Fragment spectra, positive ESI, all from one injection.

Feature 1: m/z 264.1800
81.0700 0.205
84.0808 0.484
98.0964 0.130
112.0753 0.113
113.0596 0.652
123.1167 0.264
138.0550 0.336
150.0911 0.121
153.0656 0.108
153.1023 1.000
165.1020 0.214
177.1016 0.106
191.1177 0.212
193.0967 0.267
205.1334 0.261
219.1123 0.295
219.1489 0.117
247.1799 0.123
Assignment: Small ions: 153.1023 C8H13N2O+, 98.0964 C6H12N+, 84.0808 C5H10N+, 81.0700 C6H9+. Commonly read as 84.0808 (lysine or pipecolate immonium), though other structures fit. Formula: undetermined. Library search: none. It comes off at 2.3 min.

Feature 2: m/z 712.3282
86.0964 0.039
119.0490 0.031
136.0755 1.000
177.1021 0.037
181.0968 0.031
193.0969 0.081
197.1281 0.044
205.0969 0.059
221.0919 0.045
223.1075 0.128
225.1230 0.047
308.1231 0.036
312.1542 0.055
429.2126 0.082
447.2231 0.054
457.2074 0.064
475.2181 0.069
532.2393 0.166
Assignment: C34H46N7O10+; most likely C34H45N7O10 as [M+H]+. No structure assigned. It comes off at 2.3 min.
Assigned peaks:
m/z 136.0755 C8H10NO+
m/z 193.0969 C10H13N2O2+
m/z 197.1281 C10H17N2O2+
m/z 205.0969 C11H13N2O2+
m/z 221.0919 C11H13N2O3+
m/z 223.1075 C11H15N2O3+
m/z 225.1230 C11H17N2O3+
m/z 312.1542 C14H22N3O5+
m/z 475.2181 C23H31N4O7+
m/z 532.2393 C25H34N5O8+
Ranked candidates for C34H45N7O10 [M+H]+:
CC(C)CC(NC(=O)C1CCC(=O)N1)C(=O)NC(CO)C(=O)NC(Cc1ccc(O)cc1)C(=O)NCC(=O)NC(Cc1ccc(O)cc1)C(N)=O (in silico) 0.11
CCC(C)C(NC(=O)C1CCC(=O)N1)C(=O)NC(CO)C(=O)NC(Cc1ccc(O)cc1)C(=O)NCC(=O)NC(Cc1ccc(O)cc1)C(N)=O (in silico) 0.03
not listed 0.86

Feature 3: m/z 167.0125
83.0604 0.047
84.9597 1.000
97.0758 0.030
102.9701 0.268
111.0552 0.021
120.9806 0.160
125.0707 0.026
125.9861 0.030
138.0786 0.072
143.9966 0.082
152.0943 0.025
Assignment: Likely inorganic or metal-containing ion. It comes off at 2.3 min.

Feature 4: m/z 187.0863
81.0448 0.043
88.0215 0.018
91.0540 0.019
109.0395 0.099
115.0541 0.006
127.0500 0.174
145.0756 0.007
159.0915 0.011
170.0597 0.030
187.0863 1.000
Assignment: C11H11N2O+; most likely C11H10N2O as [M+H]+. No structure assigned. It comes off at 2.3 min.
Assigned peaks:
m/z 81.0448 C4H5N2+
m/z 91.0540 C7H7+ (C4H4N2O lost)
m/z 109.0395 C5H5N2O+ (C6H6 lost)
m/z 145.0756 C9H9N2+ (C2H2O lost)
m/z 159.0915 C10H11N2+ (CO lost)
m/z 170.0597 C11H8NO+ (NH3 lost)
m/z 187.0863 C11H11N2O+ (precursor)

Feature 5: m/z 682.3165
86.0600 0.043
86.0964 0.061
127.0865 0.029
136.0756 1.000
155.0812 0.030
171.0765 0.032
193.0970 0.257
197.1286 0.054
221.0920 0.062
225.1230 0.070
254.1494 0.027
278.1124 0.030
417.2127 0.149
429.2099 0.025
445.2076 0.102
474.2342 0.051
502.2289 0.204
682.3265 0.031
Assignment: Tentative composition C33H44N7O9+. It comes off at 2.4 min.
Assigned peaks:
m/z 86.0600 C4H8NO+
m/z 86.0964 C5H12N+
m/z 136.0756 C8H10NO+
m/z 193.0970 C10H13N2O2+
m/z 197.1286 C10H17N2O2+
m/z 221.0920 C11H13N2O3+
m/z 225.1230 C11H17N2O3+
m/z 445.2076 C22H29N4O6+
m/z 474.2342 C23H32N5O6+
m/z 502.2289 C24H32N5O7+
m/z 682.3265 C33H44N7O9+ (precursor)

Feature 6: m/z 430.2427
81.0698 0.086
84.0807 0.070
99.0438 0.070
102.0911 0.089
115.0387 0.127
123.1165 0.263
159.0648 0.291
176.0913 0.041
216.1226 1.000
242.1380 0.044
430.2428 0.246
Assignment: [M+H]+ of C21H35NO8, probably COC(=O)CCC(=O)OCCN1C(C)(C)CC(OC(=O)CCC(=O)OC)CC1(C)C. Class: Carboxylic acids and derivatives. It comes off at 2.4 min.
Assigned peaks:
m/z 81.0698 C6H9+
m/z 84.0807 C5H10N+ tetrahydropyridinium (piperidine type)
m/z 99.0438 C5H7O2+
m/z 102.0911 C5H12NO+
m/z 115.0387 C5H7O3+ (*C(=O)CCC(=O)OC)
m/z 123.1165 C9H15+
m/z 159.0648 C7H11O4+ (*CCOC(=O)CCC(=O)OC)
m/z 176.0913 C7H14NO4+
m/z 216.1226 C10H18NO4+
m/z 242.1380 C12H20NO4+
m/z 430.2428 C21H36NO8+ (precursor)
Ranked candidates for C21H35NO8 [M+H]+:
COC(=O)CCC(=O)OCCN1C(C)(C)CC(OC(=O)CCC(=O)OC)CC1(C)C 0.78
not listed 0.22

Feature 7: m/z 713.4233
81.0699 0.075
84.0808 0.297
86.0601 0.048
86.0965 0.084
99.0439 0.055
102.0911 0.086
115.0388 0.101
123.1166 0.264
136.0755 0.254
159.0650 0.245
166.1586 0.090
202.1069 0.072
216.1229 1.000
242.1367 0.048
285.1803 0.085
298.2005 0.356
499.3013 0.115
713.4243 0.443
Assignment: Tentative composition C36H61N2O12+. It comes off at 2.5 min.
Assigned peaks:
m/z 81.0699 C6H9+
m/z 84.0808 C5H10N+
m/z 86.0601 C4H8NO+
m/z 86.0965 C5H12N+
m/z 99.0439 C5H7O2+
m/z 102.0911 C5H12NO+
m/z 115.0388 C5H7O3+
m/z 123.1166 C9H15+
m/z 136.0755 C8H10NO+
m/z 159.0650 C7H11O4+
m/z 166.1586 C11H20N+
m/z 202.1069 C9H16NO4+
m/z 216.1229 C10H18NO4+
m/z 285.1803 C14H25N2O4+
m/z 298.2005 C16H28NO4+
m/z 499.3013 C25H43N2O8+
m/z 713.4243 C36H61N2O12+ (precursor)

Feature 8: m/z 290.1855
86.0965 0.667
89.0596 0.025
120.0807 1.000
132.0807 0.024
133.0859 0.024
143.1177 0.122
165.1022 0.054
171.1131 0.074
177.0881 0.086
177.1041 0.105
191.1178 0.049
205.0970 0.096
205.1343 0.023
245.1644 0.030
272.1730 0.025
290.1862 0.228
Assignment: Candidate ion formulas, none certain: C16H24N3O2+, score 0.86. The first would be C16H23N3O2 as [M+H]+. Under C16H24N3O2+: assigned ions: 205.0970 C11H13N2O2+, 191.1178 C11H15N2O+, 171.1131 C8H15N2O2+, 165.1022 C9H13N2O+, 143.1177 C7H15N2O+, 120.0807 C8H10N+, 86.0965 C5H12N+. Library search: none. It comes off at 2.6 min.

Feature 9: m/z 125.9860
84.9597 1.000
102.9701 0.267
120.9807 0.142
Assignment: Reads as calcium adduct ion (CaC3H4NO2+). It comes off at 2.7 min.

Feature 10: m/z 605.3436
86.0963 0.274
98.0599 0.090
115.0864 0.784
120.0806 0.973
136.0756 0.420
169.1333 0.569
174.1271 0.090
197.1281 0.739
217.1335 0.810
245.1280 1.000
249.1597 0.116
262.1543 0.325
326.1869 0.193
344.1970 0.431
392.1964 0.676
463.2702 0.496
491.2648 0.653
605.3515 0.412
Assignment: Tentative composition C33H45N6O5+. It comes off at 2.7 min.
Assigned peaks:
m/z 86.0963 C5H12N+
m/z 98.0599 C5H8NO+
m/z 115.0864 C5H11N2O+
m/z 120.0806 C8H10N+
m/z 136.0756 C8H10NO+
m/z 169.1333 C9H17N2O+
m/z 174.1271 C12H16N+
m/z 197.1281 C10H17N2O2+
m/z 217.1335 C13H17N2O+
m/z 245.1280 C14H17N2O2+
m/z 249.1597 C14H21N2O2+
m/z 262.1543 C14H20N3O2+
m/z 326.1869 C19H24N3O2+
m/z 344.1970 C19H26N3O3+
m/z 392.1964 C23H26N3O3+
m/z 463.2702 C27H35N4O3+
m/z 491.2648 C28H35N4O4+

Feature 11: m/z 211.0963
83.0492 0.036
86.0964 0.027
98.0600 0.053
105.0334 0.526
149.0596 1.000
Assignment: [M+H]+ of C11H14O4, probably 2-(2-Hydroxyethoxy)ethyl benzoate, O=C(OCCOCCO)c1ccccc1. Class: Benzene and substituted derivatives. It comes off at 2.7 min.
Assigned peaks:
m/z 105.0334 C7H5O+ benzoyl
m/z 149.0596 C9H9O2+ (*CCOC(=O)c1ccccc1)
Ranked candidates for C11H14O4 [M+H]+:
2-(2-Hydroxyethoxy)ethyl benzoate, O=C(OCCOCCO)c1ccccc1 0.75
not listed 0.25

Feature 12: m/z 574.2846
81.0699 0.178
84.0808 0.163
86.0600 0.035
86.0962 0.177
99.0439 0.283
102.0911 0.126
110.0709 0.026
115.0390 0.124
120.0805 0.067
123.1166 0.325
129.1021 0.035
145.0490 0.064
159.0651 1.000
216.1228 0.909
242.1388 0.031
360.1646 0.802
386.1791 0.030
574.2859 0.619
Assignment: Tentative composition C27H44NO12+. It comes off at 2.9 min.
Assigned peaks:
m/z 81.0699 C6H9+
m/z 84.0808 C5H10N+
m/z 86.0962 C5H12N+
m/z 99.0439 C5H7O2+
m/z 102.0911 C5H12NO+
m/z 115.0390 C5H7O3+
m/z 120.0805 C8H10N+
m/z 123.1166 C9H15+
m/z 145.0490 C6H9O4+
m/z 159.0651 C7H11O4+
m/z 216.1228 C10H18NO4+
m/z 360.1646 C16H26NO8+
m/z 574.2859 C27H44NO12+ (precursor)

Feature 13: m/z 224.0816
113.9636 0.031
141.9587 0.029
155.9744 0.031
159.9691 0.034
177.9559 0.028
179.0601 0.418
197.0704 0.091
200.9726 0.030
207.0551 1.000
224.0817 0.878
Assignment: [M+H]+ of C13H9N3O, probably phenazine-1-carboxamide, NC(=O)c1cccc2nc3ccccc3nc12. Class: Diazanaphthalenes. It comes off at 3.0 min.
Assigned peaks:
m/z 179.0601 C12H7N2+ (CH3NO lost)
m/z 197.0704 C12H9N2O+ (HCN lost)
m/z 207.0551 C13H7N2O+ (NH3 lost)
m/z 224.0817 C13H10N3O+ (precursor)
Ranked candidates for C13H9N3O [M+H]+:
phenazine-1-carboxamide, NC(=O)c1cccc2nc3ccccc3nc12 0.86
not listed 0.14

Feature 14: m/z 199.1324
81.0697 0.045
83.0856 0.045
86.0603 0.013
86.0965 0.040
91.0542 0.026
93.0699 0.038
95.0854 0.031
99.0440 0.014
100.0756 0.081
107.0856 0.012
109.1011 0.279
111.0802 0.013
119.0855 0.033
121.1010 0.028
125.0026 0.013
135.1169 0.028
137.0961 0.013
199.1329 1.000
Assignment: Losses from the precursor: CH2O2 + H2O to 135.1169. Small ions: 135.1169 C10H15+, 121.1010 C9H13+, 109.1011 C8H13+, 99.0440 C5H7O2+, 95.0854 C7H11+, 93.0699 C7H9+, 83.0856 C6H11+, 81.0697 C6H9+. Formula: undetermined. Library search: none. It comes off at 3.0 min.

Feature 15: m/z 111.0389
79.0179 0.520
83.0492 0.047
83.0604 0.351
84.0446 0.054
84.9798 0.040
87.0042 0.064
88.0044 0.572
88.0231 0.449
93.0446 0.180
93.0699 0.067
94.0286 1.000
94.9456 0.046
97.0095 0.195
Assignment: Formula: undetermined. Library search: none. It comes off at 3.0 min.

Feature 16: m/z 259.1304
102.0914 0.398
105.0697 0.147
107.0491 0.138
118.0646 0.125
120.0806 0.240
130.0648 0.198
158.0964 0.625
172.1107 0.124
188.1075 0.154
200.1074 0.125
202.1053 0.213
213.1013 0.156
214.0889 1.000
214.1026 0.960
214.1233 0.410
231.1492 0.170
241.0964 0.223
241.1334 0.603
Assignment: Small ions: 120.0806 C8H10N+, 107.0491 C7H7O+, 105.0697 C8H9+, 102.0914 C5H12NO+. Commonly read as 120.0806 (phenylalanine immonium), though other structures fit. Formula: undetermined. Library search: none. It comes off at 3.0 min.

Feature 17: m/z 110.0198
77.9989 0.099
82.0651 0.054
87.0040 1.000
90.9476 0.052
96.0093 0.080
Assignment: Reads as magnesium adduct ion (MgC2H4N3O+). It comes off at 3.1 min.

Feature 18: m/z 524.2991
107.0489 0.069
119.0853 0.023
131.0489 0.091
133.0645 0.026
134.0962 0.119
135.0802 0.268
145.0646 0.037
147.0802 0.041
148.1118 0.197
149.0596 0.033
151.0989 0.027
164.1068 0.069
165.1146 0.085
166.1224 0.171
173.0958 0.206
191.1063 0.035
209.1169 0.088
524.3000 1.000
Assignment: Tentative composition C31H42NO6+. It comes off at 3.1 min.
Assigned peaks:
m/z 107.0489 C7H7O+
m/z 119.0853 C9H11+
m/z 131.0489 C9H7O+
m/z 133.0645 C9H9O+
m/z 134.0962 C9H12N+
m/z 135.0802 C9H11O+
m/z 145.0646 C10H9O+
m/z 147.0802 C10H11O+
m/z 148.1118 C10H14N+
m/z 149.0596 C9H9O2+
m/z 151.0989 C9H13NO+•
m/z 164.1068 C10H14NO+
m/z 165.1146 C10H15NO+•
m/z 166.1224 C10H16NO+
m/z 173.0958 C12H13O+
m/z 191.1063 C12H15O2+
m/z 209.1169 C12H17O3+
m/z 524.3000 C31H42NO6+ (precursor)

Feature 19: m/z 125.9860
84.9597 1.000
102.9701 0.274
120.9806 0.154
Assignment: Reads as calcium adduct ion (CaC3H4NO2+). It comes off at 3.2 min.

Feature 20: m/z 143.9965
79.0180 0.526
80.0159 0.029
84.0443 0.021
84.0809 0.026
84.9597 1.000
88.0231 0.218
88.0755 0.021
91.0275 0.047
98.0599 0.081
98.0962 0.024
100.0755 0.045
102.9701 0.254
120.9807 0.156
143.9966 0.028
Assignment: Reads as calcium adduct ion (CaC3H6NO3+). It comes off at 3.2 min.

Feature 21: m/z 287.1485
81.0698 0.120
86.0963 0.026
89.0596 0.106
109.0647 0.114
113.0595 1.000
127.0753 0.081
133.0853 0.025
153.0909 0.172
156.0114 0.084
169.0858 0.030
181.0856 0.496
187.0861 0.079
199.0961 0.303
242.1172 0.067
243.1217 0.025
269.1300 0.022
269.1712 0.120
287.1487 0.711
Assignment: Candidate ion formulas, none certain: C14H23O6+, score 0.54. The first would be C14H22O6 as [M+H]+. Under C14H23O6+: peaks explained: 199.0961 C10H15O4+, 181.0856 C10H13O3+, 153.0909 C9H13O2+, 127.0753 C7H11O2+, 113.0595 C6H9O2+, 109.0647 C7H9O+, 89.0596 C4H9O2+, 81.0698 C6H9+. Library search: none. It comes off at 3.3 min.

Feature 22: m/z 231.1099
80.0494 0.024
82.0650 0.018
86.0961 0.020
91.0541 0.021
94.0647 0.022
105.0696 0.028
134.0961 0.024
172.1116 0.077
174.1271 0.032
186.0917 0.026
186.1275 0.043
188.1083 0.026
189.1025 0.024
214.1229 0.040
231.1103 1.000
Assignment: Ion formula C11H16N2NaO2+; adduct and structure open. This ion alone may not settle the call. It comes off at 3.4 min.

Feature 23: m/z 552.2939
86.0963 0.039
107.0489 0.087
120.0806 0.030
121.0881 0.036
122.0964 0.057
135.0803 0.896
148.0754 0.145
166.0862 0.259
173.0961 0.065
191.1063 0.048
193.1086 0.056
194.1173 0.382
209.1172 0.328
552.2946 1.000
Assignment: Tentative composition C32H42NO7+. It comes off at 3.4 min.
Assigned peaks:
m/z 86.0963 C5H12N+
m/z 107.0489 C7H7O+
m/z 122.0964 C8H12N+
m/z 135.0803 C9H11O+
m/z 148.0754 C9H10NO+
m/z 166.0862 C9H12NO2+
m/z 173.0961 C12H13O+
m/z 191.1063 C12H15O2+
m/z 194.1173 C11H16NO2+
m/z 209.1172 C12H17O3+
m/z 552.2946 C32H42NO7+ (precursor)
Ranked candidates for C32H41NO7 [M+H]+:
CCN(CC)c1ccc(C(=O)OCC(O)COc2ccc(C(C)(C)c3ccc(OCC(O)CO)cc3)cc2)cc1 (in silico) 0.12
not listed 0.88

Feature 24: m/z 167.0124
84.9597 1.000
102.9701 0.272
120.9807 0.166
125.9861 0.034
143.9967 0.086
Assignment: Likely inorganic or metal-containing ion. It comes off at 3.4 min.

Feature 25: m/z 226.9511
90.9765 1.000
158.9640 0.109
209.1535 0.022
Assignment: Reads as salt cluster ion (C3HO4F3Na3+). A better scan would help confirm this. It comes off at 3.5 min.

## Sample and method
Sample origin: Homo sapiens
MS platform: Q Exactive
Clinical group: no disease reported
Extract: methanol-water (1:1)
Method: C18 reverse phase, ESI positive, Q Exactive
Material: tooth powder
Study: phase2 1000 teeth
